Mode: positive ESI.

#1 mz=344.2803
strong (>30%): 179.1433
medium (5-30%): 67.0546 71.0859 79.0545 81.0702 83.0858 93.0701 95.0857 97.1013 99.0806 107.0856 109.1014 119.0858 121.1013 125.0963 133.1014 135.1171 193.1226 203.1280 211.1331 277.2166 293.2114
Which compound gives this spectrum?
Ion C19H38NO4+, likely [M+NH4]+ of C19H34O4; structure open. Class: Fatty Acyls. (p = 0.82). Eluted at 3.9 min.
Assigned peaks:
m/z 67.0546 C5H7+
m/z 71.0859 C5H11+
m/z 79.0545 C6H7+
m/z 81.0702 C6H9+
m/z 83.0858 C6H11+
m/z 93.0701 C7H9+
m/z 95.0857 C7H11+
m/z 97.1013 C7H13+
m/z 99.0806 C6H11O+
m/z 107.0856 C8H11+
m/z 109.1014 C8H13+
m/z 119.0858 C9H11+
m/z 125.0963 C8H13O+
m/z 133.1014 C10H13+
m/z 135.1171 C10H15+
m/z 179.1433 C12H19O+
m/z 203.1280 C10H19O4+
m/z 277.2166 C18H29O2+

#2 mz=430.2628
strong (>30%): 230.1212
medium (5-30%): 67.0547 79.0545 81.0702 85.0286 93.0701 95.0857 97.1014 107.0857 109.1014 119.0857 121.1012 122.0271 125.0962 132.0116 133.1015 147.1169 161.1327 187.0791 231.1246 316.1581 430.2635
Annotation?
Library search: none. Tentative formulas, best first: C22H40NO5S+ (95% of fragment height). Assuming C22H40NO5S+: fragments: 316.1581 C15H26NO4S+, 230.1212 C11H20NO2S+, 187.0791 C9H15O2S+, 161.1327 C12H17+, 147.1169 C11H15+, 133.1015 C10H13+, 132.0116 C4H6NO2S+, 125.0962 C8H13O+, 122.0271 C3H8NO2S+, 119.0857 C9H11+, 109.1014 C8H13+, 107.0857 C8H11+, 97.1014 C7H13+, 95.0857 C7H11+, 93.0701 C7H9+, 85.0286 C4H5O2+, 81.0702 C6H9+, 79.0545 C6H7+, 67.0547 C5H7+. Eluted at 4.2 min.

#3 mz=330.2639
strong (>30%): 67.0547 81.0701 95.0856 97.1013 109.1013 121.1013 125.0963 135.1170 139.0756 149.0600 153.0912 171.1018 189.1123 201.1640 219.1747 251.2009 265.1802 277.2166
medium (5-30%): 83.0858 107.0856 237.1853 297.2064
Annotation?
Ion C18H36NO4+, likely [M+NH4]+ of C18H32O4; structure open. This scan alone may not settle the call. (p = 0.75). Eluted at 4.5 min.
Assigned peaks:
m/z 67.0547 C5H7+
m/z 81.0701 C6H9+
m/z 83.0858 C6H11+
m/z 95.0856 C7H11+
m/z 97.1013 C7H13+
m/z 107.0856 C8H11+
m/z 109.1013 C8H13+
m/z 125.0963 C8H13O+
m/z 135.1170 C10H15+
m/z 139.0756 C8H11O2+
m/z 149.0600 C9H9O2+
m/z 153.0912 C9H13O2+
m/z 171.1018 C9H15O3+
m/z 189.1123 C9H17O4+
m/z 201.1640 C15H21+
m/z 219.1747 C15H23O+
m/z 237.1853 C15H25O2+
m/z 251.2009 C16H27O2+
m/z 277.2166 C18H29O2+

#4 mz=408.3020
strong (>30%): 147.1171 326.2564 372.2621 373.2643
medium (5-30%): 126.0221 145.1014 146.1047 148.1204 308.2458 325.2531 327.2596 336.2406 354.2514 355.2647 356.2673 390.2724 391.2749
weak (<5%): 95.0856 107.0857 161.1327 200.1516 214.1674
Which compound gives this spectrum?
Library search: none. No confident formula. Fragments with one fitting formula: 147.1171 C11H15+, 145.1014 C11H13+. Eluted at 4.6 min.

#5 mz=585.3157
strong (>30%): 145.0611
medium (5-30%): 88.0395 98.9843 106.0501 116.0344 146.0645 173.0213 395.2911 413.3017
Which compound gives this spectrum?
Ion C25H50N2O11P+, likely [M+H]+ of C25H49N2O11P; structure open. (p = 0.72). Eluted at 4.7 min.
Assigned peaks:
m/z 88.0395 C3H6NO2+
m/z 98.9843 H4O4P+
m/z 106.0501 C3H8NO3+
m/z 116.0344 C4H6NO3+
m/z 145.0611 C5H9N2O3+
m/z 173.0213 C3H10O6P+
m/z 395.2911 C22H39N2O4+
m/z 413.3017 C22H41N2O5+
Possible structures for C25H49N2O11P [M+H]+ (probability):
CC(C)CCCCCCCCCCCC(O)CC(=O)NCC(=O)NC(COP(=O)(O)OCC(O)CO)C(=O)O (in silico), p=0.15
not listed, p=0.85

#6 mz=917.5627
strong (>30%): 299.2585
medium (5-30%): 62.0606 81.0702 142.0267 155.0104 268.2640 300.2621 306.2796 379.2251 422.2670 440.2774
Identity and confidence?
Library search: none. No confident formula. Fragments with one fitting formula: 81.0702 C6H9+, 62.0606 C2H8NO+. Eluted at 4.8 min.

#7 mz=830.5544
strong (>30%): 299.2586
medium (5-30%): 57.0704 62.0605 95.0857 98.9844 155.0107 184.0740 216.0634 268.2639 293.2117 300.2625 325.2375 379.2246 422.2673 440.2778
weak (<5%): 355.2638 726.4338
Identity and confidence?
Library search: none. No confident formula. Fragments with one fitting formula: 95.0857 C7H11+, 62.0605 C2H8NO+, 57.0704 C4H9+. Eluted at 4.8 min.

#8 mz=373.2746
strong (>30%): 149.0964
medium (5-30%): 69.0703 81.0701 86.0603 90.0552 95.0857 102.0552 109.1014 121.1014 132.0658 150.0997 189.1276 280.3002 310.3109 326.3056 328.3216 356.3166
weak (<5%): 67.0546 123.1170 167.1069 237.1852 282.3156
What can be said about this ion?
Ion C24H37O3+, likely [M+H]+ of C24H36O3; structure open. This scan alone may not settle the call. (p = 0.81). Eluted at 5.0 min.
Assigned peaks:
m/z 67.0546 C5H7+
m/z 69.0703 C5H9+
m/z 81.0701 C6H9+
m/z 95.0857 C7H11+
m/z 109.1014 C8H13+
m/z 123.1170 C9H15+
m/z 149.0964 C10H13O+
m/z 167.1069 C10H15O2+
m/z 189.1276 C13H17O+
m/z 237.1852 C15H25O2+

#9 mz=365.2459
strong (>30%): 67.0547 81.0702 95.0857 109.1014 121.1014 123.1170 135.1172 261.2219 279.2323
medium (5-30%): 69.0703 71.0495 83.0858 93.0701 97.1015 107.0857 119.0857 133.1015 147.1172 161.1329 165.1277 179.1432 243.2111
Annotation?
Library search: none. Tentative formulas, best first: C18H38O5P+ (95% of fragment height). Fragments with one fitting formula: 165.1277 C11H17O+, 161.1329 C12H17+, 147.1172 C11H15+, 135.1172 C10H15+, 133.1015 C10H13+, 123.1170 C9H15+, 119.0857 C9H11+, 109.1014 C8H13+, 107.0857 C8H11+, 97.1015 C7H13+, 95.0857 C7H11+, 93.0701 C7H9+, 83.0858 C6H11+, 81.0702 C6H9+, 71.0495 C4H7O+, 69.0703 C5H9+, 67.0547 C5H7+. Eluted at 5.1 min.

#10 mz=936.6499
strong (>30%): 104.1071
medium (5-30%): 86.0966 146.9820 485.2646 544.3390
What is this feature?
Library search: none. No confident formula. Fragments with one fitting formula: 104.1071 C5H14NO+, 86.0966 C5H12N+. Often a marker: 104.1071 (choline), 86.0966 (leucine or isoleucine immonium); isomers are possible. Eluted at 5.2 min.

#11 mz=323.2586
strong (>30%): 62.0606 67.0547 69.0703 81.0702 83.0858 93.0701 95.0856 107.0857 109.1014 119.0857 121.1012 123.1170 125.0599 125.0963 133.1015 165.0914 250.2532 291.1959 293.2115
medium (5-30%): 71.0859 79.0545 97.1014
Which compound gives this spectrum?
Ion C20H35O3+, likely [M+H]+ of C20H34O3; structure open. (p = 0.82). Eluted at 5.5 min.
Assigned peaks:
m/z 67.0547 C5H7+
m/z 69.0703 C5H9+
m/z 71.0859 C5H11+
m/z 79.0545 C6H7+
m/z 81.0702 C6H9+
m/z 83.0858 C6H11+
m/z 93.0701 C7H9+
m/z 95.0856 C7H11+
m/z 97.1014 C7H13+
m/z 107.0857 C8H11+
m/z 109.1014 C8H13+
m/z 119.0857 C9H11+
m/z 123.1170 C9H15+
m/z 125.0599 C7H9O2+
m/z 125.0963 C8H13O+
m/z 133.1015 C10H13+
m/z 165.0914 C10H13O2+
m/z 293.2115 C18H29O3+

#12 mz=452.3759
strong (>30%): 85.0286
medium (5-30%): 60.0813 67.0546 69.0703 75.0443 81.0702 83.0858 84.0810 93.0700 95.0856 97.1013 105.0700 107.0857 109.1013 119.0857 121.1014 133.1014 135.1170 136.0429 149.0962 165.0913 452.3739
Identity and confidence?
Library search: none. No confident formula. Fragments with one fitting formula: 165.0913 C10H13O2+, 149.0962 C10H13O+, 135.1170 C10H15+, 133.1014 C10H13+, 119.0857 C9H11+, 109.1013 C8H13+, 107.0857 C8H11+, 105.0700 C8H9+, 97.1013 C7H13+, 95.0856 C7H11+, 93.0700 C7H9+, 85.0286 C4H5O2+, 84.0810 C5H10N+, 83.0858 C6H11+, 81.0702 C6H9+, 75.0443 C3H7O2+, 69.0703 C5H9+, 67.0546 C5H7+, 60.0813 C3H10N+. Often a marker: 85.0286 (the acylcarnitine marker), 84.0810 (lysine or pipecolate immonium); isomers are possible. Eluted at 5.6 min.

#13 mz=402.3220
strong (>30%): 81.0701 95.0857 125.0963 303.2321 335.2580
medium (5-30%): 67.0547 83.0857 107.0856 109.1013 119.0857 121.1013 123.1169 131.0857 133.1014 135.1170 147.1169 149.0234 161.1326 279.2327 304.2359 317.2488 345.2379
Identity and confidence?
Ion formula probably C22H44NO5+. (p = 0.53). Eluted at 5.8 min.
Assigned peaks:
m/z 67.0547 C5H7+
m/z 81.0701 C6H9+
m/z 83.0857 C6H11+
m/z 95.0857 C7H11+
m/z 107.0856 C8H11+
m/z 109.1013 C8H13+
m/z 119.0857 C9H11+
m/z 123.1169 C9H15+
m/z 125.0963 C8H13O+
m/z 131.0857 C10H11+
m/z 133.1014 C10H13+
m/z 135.1170 C10H15+
m/z 147.1169 C11H15+
m/z 161.1326 C12H17+
m/z 303.2321 C20H31O2+
m/z 317.2488 C21H33O2+
m/z 335.2580 C21H35O3+

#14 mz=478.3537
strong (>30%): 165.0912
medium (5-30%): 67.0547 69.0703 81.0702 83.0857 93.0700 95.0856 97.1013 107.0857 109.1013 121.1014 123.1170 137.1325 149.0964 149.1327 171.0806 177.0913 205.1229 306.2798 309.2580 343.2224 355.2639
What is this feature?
Ion C28H48NO5+, likely [M+NH4]+ of C28H44O5; structure open. (p = 0.77). Eluted at 5.9 min.
Assigned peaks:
m/z 67.0547 C5H7+
m/z 69.0703 C5H9+
m/z 81.0702 C6H9+
m/z 83.0857 C6H11+
m/z 93.0700 C7H9+
m/z 95.0856 C7H11+
m/z 97.1013 C7H13+
m/z 107.0857 C8H11+
m/z 109.1013 C8H13+
m/z 123.1170 C9H15+
m/z 137.1325 C10H17+
m/z 149.0964 C10H13O+
m/z 149.1327 C11H17+
m/z 165.0912 C10H13O2+
m/z 171.0806 C12H11O+
m/z 177.0913 C11H13O2+
m/z 205.1229 C13H17O2+
m/z 306.2798 C20H36NO+

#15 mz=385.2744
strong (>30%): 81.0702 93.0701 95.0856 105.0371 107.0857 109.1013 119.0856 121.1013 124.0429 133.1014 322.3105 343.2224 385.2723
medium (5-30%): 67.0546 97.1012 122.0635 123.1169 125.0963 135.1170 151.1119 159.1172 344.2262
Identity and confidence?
Composition C25H37O3+; not identified further. (p = 0.95). Eluted at 5.9 min.
Assigned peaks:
m/z 67.0546 C5H7+
m/z 81.0702 C6H9+
m/z 93.0701 C7H9+
m/z 95.0856 C7H11+
m/z 97.1012 C7H13+
m/z 107.0857 C8H11+
m/z 109.1013 C8H13+
m/z 119.0856 C9H11+
m/z 123.1169 C9H15+
m/z 125.0963 C8H13O+
m/z 133.1014 C10H13+
m/z 135.1170 C10H15+
m/z 151.1119 C10H15O+
m/z 159.1172 C12H15+
m/z 385.2723 C25H37O3+ precursor

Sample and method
Organism: Mus musculus
Acquired on: Q Exactive
Preparation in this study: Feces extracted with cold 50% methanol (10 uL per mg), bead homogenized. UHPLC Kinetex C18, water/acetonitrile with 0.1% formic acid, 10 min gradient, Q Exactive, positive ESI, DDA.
Material: feces
Method: C18 positive mode DDA Q Exactive
Data set: Maternal Infant Mouse Antibiotics
